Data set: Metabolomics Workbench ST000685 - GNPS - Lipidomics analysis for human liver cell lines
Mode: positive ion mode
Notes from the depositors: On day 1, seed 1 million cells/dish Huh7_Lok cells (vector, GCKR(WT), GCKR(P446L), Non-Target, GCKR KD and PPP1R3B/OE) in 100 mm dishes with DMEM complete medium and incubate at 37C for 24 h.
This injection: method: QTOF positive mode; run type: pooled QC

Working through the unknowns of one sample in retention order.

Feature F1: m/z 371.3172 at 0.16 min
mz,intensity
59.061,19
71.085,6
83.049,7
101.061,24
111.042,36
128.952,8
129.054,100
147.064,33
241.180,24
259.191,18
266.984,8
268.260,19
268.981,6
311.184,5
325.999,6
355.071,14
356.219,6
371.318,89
Best ion formula, uncertain: C22H43O4+. The call may need more than this one scan.

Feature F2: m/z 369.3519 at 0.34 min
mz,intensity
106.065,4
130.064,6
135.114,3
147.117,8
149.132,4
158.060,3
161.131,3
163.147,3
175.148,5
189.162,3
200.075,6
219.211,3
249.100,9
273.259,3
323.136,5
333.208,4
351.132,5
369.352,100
Best ion formula, uncertain: C27H45+.

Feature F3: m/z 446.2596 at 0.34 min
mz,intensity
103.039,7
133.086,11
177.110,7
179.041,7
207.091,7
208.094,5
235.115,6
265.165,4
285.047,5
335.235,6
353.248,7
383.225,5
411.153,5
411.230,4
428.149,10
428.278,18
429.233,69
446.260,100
Losses from the precursor: NH3 to 429.233. Small ions: 103.039 C4H7O3+.
